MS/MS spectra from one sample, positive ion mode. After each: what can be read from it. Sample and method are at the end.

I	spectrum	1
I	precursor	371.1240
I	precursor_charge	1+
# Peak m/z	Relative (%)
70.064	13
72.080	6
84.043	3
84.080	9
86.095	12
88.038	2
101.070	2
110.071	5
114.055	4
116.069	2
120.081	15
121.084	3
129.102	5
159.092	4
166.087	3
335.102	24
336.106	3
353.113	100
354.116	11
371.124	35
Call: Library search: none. No confident formula. Losses from the precursor: H2O to 353.113, 2 H2O to 335.102. Fragments with one fitting formula: 129.102 C6H13N2O+, 120.081 C8H10N+, 110.071 C5H8N3+, 72.080 C4H10N+, 70.064 C4H8N+. Often a marker: 120.081 (phenylalanine immonium); isomers are possible. Retention 172 s.

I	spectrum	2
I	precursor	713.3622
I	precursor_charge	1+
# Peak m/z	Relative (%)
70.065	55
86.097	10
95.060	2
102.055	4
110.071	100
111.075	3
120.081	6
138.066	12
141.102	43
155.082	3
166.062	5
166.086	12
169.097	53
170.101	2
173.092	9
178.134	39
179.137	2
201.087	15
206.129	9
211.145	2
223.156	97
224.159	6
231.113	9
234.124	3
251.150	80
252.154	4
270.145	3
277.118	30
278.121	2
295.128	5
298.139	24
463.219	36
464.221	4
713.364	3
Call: Likely formula C34H48N8O9 ([M+H]+, ion C34H49N8O9+). Retention 174 s.
Possible structures for C34H48N8O9 [M+H]+ (probability): CCC(C)C(NC(=O)C(N)Cc1cnc[nH]1)C(=O)N1CCCC1C(=O)NC(C)C(=O)NC(CCC(=O)O)C(=O)NC(Cc1ccccc1)C(=O)O (in silico) (0.11); CC(C)CC(NC(=O)C(N)Cc1cnc[nH]1)C(=O)N1CCCC1C(=O)NC(C)C(=O)NC(CCC(=O)O)C(=O)NC(Cc1ccccc1)C(=O)O (in silico) (0.03); something else (0.86)
Peak formulas, by exact mass: m/z 713.364 C34H49N8O9+ precursor; m/z 298.139 C13H20N3O5+; m/z 295.128 C14H19N2O5+; m/z 277.118 C14H17N2O4+; m/z 231.113 C13H15N2O2+; m/z 223.156 C11H19N4O+; m/z 206.129 C11H16N3O+; m/z 201.087 C8H13N2O4+; m/z 178.134 C10H16N3+; m/z 173.092 C7H13N2O3+; m/z 169.097 C8H13N2O2+; m/z 166.086 C9H12NO2+; m/z 166.062 C7H8N3O2+; m/z 141.102 C7H13N2O+; m/z 138.066 C6H8N3O+; m/z 120.081 C8H10N+; m/z 110.071 C5H8N3+; m/z 102.055 C4H8NO2+; m/z 86.097 C5H12N+; m/z 70.065 C4H8N+

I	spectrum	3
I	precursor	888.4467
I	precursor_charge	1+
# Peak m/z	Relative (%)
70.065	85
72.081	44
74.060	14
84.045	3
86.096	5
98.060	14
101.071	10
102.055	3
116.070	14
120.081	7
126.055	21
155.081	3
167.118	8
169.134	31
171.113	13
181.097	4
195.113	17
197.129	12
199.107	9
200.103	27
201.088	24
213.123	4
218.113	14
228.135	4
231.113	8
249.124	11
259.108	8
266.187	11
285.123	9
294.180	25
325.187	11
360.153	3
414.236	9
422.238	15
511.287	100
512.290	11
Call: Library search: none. No confident formula. Fragments with one fitting formula: 169.134 C9H17N2O+, 167.118 C9H15N2O+, 126.055 C6H8NO2+, 120.081 C8H10N+, 116.070 C5H10NO2+, 101.071 C4H9N2O+, 74.060 C3H8NO+, 72.081 C4H10N+, 70.065 C4H8N+. Often a marker: 70.065 (proline immonium); isomers are possible. Retention 174 s.

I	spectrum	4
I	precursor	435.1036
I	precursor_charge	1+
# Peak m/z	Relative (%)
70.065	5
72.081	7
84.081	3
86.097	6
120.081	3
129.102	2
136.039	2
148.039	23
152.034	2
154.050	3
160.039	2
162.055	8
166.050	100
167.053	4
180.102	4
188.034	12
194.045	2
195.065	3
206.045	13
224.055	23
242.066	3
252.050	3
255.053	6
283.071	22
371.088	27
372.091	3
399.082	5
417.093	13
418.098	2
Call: Likely formula C19H18N2O10 ([M+H]+, ion C19H19N2O10+). Retention 175 s.
Peak formulas, by exact mass: m/z 417.093 C19H17N2O9+ (H2O lost); m/z 399.082 C19H15N2O8+ (2 H2O lost); m/z 371.088 C18H15N2O7+ (CH2O2 + H2O lost); m/z 283.071 C15H11N2O4+; m/z 224.055 C10H10NO5+; m/z 206.045 C10H8NO4+; m/z 188.034 C10H6NO3+; m/z 180.102 C10H14NO2+; m/z 166.050 C8H8NO3+; m/z 162.055 C9H8NO2+; m/z 148.039 C8H6NO2+; m/z 86.097 C5H12N+; m/z 72.081 C4H10N+; m/z 70.065 C4H8N+

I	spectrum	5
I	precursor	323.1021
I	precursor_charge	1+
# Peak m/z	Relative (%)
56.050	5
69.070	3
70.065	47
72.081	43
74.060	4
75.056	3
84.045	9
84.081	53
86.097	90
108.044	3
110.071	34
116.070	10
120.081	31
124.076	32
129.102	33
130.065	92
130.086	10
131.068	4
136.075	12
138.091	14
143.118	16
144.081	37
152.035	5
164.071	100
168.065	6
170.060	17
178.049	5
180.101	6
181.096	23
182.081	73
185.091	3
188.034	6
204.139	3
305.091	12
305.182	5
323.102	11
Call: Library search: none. Ranked ion formulas (unconfirmed): C18H15N2O4+ (95% of fragment height); C10H19N4O6S+ (100% of fragment height). If right, neutral C18H14N2O4, [M+H]+. Assuming C18H15N2O4+: main product ions: 305.091 C18H13N2O3+, 188.034 C10H6NO3+, 178.049 C9H8NO3+, 170.060 C11H8NO+, 168.065 C8H10NO3+, 164.071 C9H10NO2+, 152.035 C7H6NO3+, 144.081 C10H10N+, 136.075 C8H10NO+, 130.065 C9H8N+, 120.081 C8H10N+, 84.045 C4H6NO+, 70.065 C4H8N+, 56.050 C3H6N+. Losses from the precursor: H2O to 305.091. Retention 176 s.

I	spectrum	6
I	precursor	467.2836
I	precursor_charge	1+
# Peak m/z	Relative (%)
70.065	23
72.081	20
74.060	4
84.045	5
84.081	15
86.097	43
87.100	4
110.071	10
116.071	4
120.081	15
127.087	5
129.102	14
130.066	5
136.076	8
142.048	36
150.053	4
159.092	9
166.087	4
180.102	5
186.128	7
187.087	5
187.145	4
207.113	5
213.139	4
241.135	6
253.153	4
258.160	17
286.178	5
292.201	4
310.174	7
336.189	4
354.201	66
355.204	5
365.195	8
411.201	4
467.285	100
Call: Likely formula C21H40N4O6 ([M+Na]+, ion C21H40N4NaO6+). Retention 178 s.
Peak formulas, by exact mass: m/z 467.285 C21H40N4NaO6+ precursor; m/z 354.201 C15H29N3NaO5+; m/z 336.189 C15H27N3NaO4+; m/z 310.174 C13H25N3NaO4+; m/z 258.160 C15H23NaO2+•; m/z 253.153 C11H22N2NaO3+; m/z 241.135 C15H17N2O+; m/z 213.139 C14H17N2+; m/z 207.113 C11H15N2O2+; m/z 187.145 C9H19N2O2+; m/z 187.087 C11H11N2O+; m/z 186.128 C13H16N+; m/z 180.102 C10H14NO2+; m/z 166.087 C9H12NO2+; m/z 159.092 C10H11N2+; m/z 150.053 C6H9NNaO2+; m/z 142.048 C4H9NNaO3+; m/z 136.076 C8H10NO+; m/z 130.066 C9H8N+; m/z 129.102 C6H13N2O+; m/z 127.087 C6H11N2O+; m/z 120.081 C8H10N+; m/z 116.071 C5H10NO2+; m/z 110.071 C5H8N3+; m/z 86.097 C5H12N+; m/z 84.081 C5H10N+; m/z 84.045 C4H6NO+; m/z 74.060 C3H8NO+; m/z 72.081 C4H10N+; m/z 70.065 C4H8N+

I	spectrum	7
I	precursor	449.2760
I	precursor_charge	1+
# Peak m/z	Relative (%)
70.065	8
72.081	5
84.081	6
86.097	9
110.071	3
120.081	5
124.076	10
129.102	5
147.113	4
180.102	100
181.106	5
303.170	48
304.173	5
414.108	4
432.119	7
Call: Best ion formula, uncertain: C21H38N4NaO5+. Another ion of the same compound would help confirm this. Retention 179 s.
Peak formulas, by exact mass: m/z 180.102 C10H14NO2+; m/z 147.113 C6H15N2O2+; m/z 129.102 C6H13N2O+; m/z 124.076 C7H10NO+; m/z 120.081 C8H10N+; m/z 86.097 C5H12N+; m/z 84.081 C5H10N+; m/z 72.081 C4H10N+; m/z 70.065 C4H8N+

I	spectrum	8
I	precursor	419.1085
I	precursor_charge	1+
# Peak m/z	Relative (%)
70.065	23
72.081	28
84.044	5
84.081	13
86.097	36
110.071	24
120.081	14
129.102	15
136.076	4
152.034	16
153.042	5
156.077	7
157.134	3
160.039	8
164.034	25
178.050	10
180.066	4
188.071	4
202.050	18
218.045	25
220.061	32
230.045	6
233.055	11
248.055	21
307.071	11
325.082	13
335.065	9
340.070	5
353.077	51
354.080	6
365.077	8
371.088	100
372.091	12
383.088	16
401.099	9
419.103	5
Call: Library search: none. Ranked ion formulas (unconfirmed): C19H19N2O9+ (91% of fragment height). If right, neutral C19H18N2O9, [M+H]+. Assuming C19H19N2O9+: fragments: 401.099 C19H17N2O8+, 383.088 C19H15N2O7+, 371.088 C18H15N2O7+, 365.077 C19H13N2O6+, 353.077 C18H13N2O6+, 335.065 C18H11N2O5+, 325.082 C17H13N2O5+, 307.071 C17H11N2O4+, 248.055 C12H10NO5+, 233.055 C11H9N2O4+, 230.045 C12H8NO4+, 220.061 C11H10NO4+, 218.045 C11H8NO4+, 202.050 C11H8NO3+, 178.050 C9H8NO3+, 164.034 C8H6NO3+, 160.039 C9H6NO2+, 152.034 C7H6NO3+, 120.081 C8H10N+, 86.097 C5H12N+, 84.081 C5H10N+, 84.044 C4H6NO+, 72.081 C4H10N+, 70.065 C4H8N+. Losses from the precursor: 2 H2O to 383.088. Retention 180 s.

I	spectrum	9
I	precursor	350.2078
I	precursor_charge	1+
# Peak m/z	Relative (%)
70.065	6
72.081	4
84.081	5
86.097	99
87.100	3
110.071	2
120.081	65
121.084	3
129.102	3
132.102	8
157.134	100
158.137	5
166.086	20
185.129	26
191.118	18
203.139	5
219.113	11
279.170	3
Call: Likely formula C18H27N3O4 ([M+H]+, ion C18H28N3O4+). Retention 181 s.
Possible structures for C18H27N3O4 [M+H]+ (probability): Ala-Ile-Phe, CCC(C)C(NC(=O)C(C)N)C(=O)NC(Cc1ccccc1)C(=O)O (0.08); Leu-Ala-Phe, CC(C)CC(N)C(=O)NC(C)C(=O)NC(Cc1ccccc1)C(=O)O (0.05); something else (0.87)
Peak formulas, by exact mass: m/z 219.113 C12H15N2O2+; m/z 203.139 C9H19N2O3+; m/z 191.118 C11H15N2O+; m/z 185.129 C9H17N2O2+; m/z 166.086 C9H12NO2+; m/z 157.134 C8H17N2O+; m/z 132.102 C6H14NO2+; m/z 120.081 C8H10N+; m/z 86.097 C5H12N+; m/z 84.081 C5H10N+; m/z 72.081 C4H10N+; m/z 70.065 C4H8N+

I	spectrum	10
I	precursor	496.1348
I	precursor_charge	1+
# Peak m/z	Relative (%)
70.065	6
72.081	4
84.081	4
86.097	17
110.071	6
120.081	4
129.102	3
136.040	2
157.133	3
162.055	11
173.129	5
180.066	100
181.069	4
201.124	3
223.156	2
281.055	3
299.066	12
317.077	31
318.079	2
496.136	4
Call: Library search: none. No confident formula. Fragments with one fitting formula: 110.071 C5H8N3+, 86.097 C5H12N+, 70.065 C4H8N+. Often a marker: 86.097 (leucine or isoleucine immonium); isomers are possible. Retention 181 s.

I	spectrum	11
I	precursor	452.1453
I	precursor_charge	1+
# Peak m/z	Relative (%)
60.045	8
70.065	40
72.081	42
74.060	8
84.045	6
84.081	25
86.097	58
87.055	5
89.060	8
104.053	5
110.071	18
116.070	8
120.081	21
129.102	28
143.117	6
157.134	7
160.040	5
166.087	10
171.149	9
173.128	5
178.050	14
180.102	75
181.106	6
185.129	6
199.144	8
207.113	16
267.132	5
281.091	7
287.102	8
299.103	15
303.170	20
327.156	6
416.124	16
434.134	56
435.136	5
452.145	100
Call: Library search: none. Ranked ion formulas (unconfirmed): C23H22N3O7+ (95% of fragment height). If right, neutral C23H21N3O7, [M+H]+. Assuming C23H22N3O7+: assigned ions: 434.134 C23H20N3O6+, 416.124 C23H18N3O5+, 299.103 C16H15N2O4+, 287.102 C15H15N2O4+, 281.091 C16H13N2O3+, 207.113 C11H15N2O2+, 180.102 C10H14NO2+, 178.050 C9H8NO3+, 166.087 C9H12NO2+, 160.040 C9H6NO2+, 129.102 C6H13N2O+, 120.081 C8H10N+, 116.070 C5H10NO2+, 110.071 C5H8N3+, 89.060 C4H9O2+, 87.055 C3H7N2O+, 86.097 C5H12N+, 84.081 C5H10N+, 84.045 C4H6NO+, 74.060 C3H8NO+, 72.081 C4H10N+, 70.065 C4H8N+, 60.045 C2H6NO+. Losses from the precursor: H2O to 434.134, 2 H2O to 416.124. Retention 182 s.

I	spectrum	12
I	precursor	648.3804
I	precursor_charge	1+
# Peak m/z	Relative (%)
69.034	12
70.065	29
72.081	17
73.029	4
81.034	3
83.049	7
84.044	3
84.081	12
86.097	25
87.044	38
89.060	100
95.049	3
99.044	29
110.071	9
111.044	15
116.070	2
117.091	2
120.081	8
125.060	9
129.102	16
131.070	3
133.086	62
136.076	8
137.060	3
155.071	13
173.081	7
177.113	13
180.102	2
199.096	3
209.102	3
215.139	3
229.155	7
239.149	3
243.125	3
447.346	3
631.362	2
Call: Best ion formula, uncertain: C28H58NO15+. Retention 182 s.
Peak formulas, by exact mass: m/z 177.113 C8H17O4+; m/z 173.081 C8H13O4+; m/z 155.071 C8H11O3+; m/z 133.086 C6H13O3+; m/z 125.060 C7H9O2+; m/z 111.044 C6H7O2+; m/z 99.044 C5H7O2+; m/z 89.060 C4H9O2+; m/z 87.044 C4H7O2+; m/z 83.049 C5H7O+; m/z 69.034 C4H5O+

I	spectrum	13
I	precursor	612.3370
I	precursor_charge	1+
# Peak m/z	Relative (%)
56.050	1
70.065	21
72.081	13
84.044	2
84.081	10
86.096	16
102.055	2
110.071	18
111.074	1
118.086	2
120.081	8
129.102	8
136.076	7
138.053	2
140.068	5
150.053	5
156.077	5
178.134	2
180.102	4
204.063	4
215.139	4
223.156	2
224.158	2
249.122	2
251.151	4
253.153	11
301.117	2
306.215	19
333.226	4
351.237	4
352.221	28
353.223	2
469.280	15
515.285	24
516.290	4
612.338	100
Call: Tentatively CC(C)CC(N)C(=O)NC(C(=O)NC(C(=O)NC(Cc1ccc(O)cc1)C(=O)N1CCCC1C(=O)O)C(C)C)C(C)C or a related isomer (C30H47N5O7, [M+Na]+). Another ion of the same compound would help confirm this. Retention 183 s.
Peak formulas, by exact mass: m/z 612.338 C30H47N5NaO7+ precursor; m/z 301.117 C14H18N2NaO4+; m/z 253.153 C11H22N2NaO3+; m/z 249.122 C11H18N2NaO3+; m/z 223.156 C11H19N4O+; m/z 215.139 C10H19N2O3+; m/z 204.063 C9H11NNaO3+; m/z 180.102 C10H14NO2+; m/z 178.134 C10H16N3+; m/z 156.077 C6H10N3O2+; m/z 150.053 C6H9NNaO2+; m/z 140.068 C5H11NNaO2+; m/z 138.053 C5H9NNaO2+; m/z 136.076 C8H10NO+; m/z 129.102 C6H13N2O+; m/z 120.081 C8H10N+; m/z 118.086 C5H12NO2+; m/z 110.071 C5H8N3+; m/z 102.055 C4H8NO2+; m/z 86.096 C5H12N+; m/z 84.081 C5H10N+; m/z 84.044 C4H6NO+; m/z 72.081 C4H10N+; m/z 70.065 C4H8N+; m/z 56.050 C3H6N+

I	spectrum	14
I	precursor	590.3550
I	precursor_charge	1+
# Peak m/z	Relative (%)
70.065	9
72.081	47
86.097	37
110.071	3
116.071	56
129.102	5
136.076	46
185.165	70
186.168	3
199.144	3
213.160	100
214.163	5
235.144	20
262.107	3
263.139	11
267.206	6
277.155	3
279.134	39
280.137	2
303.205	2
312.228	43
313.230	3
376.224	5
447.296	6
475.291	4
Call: Tentatively CC(C)CC(N)C(=O)NC(C(=O)NC(C(=O)NC(Cc1ccc(O)cc1)C(=O)N1CCCC1C(=O)O)C(C)C)C(C)C or a related isomer (C30H47N5O7, [M+H]+). Retention 184 s.
Possible structures for C30H47N5O7 [M+H]+ (probability): CC(C)CC(N)C(=O)NC(C(=O)NC(C(=O)NC(Cc1ccc(O)cc1)C(=O)N1CCCC1C(=O)O)C(C)C)C(C)C (0.40); CC(C)CC(NC(=O)C(N)C(C)C)C(=O)NC(C(=O)NC(Cc1ccc(O)cc1)C(=O)N1CCCC1C(=O)O)C(C)C (in silico) (0.03); something else (0.57)
Peak formulas, by exact mass: m/z 447.296 C24H39N4O4+; m/z 376.224 C20H30N3O4+; m/z 312.228 C16H30N3O3+; m/z 279.134 C14H19N2O4+; m/z 267.206 C15H27N2O2+; m/z 263.139 C14H19N2O3+; m/z 235.144 C13H19N2O2+; m/z 213.160 C11H21N2O2+; m/z 185.165 C10H21N2O+; m/z 136.076 C8H10NO+; m/z 129.102 C6H13N2O+; m/z 116.071 C5H10NO2+; m/z 86.097 C5H12N+; m/z 72.081 C4H10N+; m/z 70.065 C4H8N+

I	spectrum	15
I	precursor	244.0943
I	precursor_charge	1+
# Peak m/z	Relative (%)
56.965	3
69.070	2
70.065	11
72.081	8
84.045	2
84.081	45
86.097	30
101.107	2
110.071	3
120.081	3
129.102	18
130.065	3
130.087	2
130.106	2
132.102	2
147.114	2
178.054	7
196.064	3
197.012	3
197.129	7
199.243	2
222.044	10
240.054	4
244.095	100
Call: Best ion formula, uncertain: C12H15NNaO3+. Retention 185 s.
Peak formulas, by exact mass: m/z 244.095 C12H15NNaO3+ precursor; m/z 130.087 C6H12NO2+; m/z 130.065 C9H8N+; m/z 120.081 C8H10N+; m/z 86.097 C5H12N+; m/z 84.081 C5H10N+; m/z 72.081 C4H10N+; m/z 70.065 C4H8N+

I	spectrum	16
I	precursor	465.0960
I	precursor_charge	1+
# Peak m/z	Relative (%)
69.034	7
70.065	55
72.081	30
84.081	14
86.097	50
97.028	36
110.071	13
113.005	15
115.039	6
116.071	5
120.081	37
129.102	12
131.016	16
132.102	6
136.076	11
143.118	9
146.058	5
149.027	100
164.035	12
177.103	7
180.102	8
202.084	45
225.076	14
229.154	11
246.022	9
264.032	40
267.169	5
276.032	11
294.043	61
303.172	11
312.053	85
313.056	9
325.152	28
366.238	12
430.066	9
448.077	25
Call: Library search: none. Ranked ion formulas (unconfirmed): C20H21N2O9S+ (84% of fragment height). Fragments with one fitting formula: 143.118 C7H15N2O+, 136.076 C8H10NO+, 132.102 C6H14NO2+, 120.081 C8H10N+, 116.071 C5H10NO2+, 115.039 C5H7O3+, 110.071 C5H8N3+, 97.028 C5H5O2+, 86.097 C5H12N+, 84.081 C5H10N+, 72.081 C4H10N+, 70.065 C4H8N+, 69.034 C4H5O+. Often a marker: 120.081 (phenylalanine immonium), 86.097 (leucine or isoleucine immonium), 70.065 (proline immonium); isomers are possible. Retention 188 s.

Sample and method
Organism or sample type: Homo sapiens
Instrument: Q Exactive
Preparation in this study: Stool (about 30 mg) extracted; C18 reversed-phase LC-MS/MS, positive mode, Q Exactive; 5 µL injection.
Clinical group: inflammatory bowel disease
Material: feces
Method: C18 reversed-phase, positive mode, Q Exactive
Title: SEED - Hyperbaric
Keywords: stool
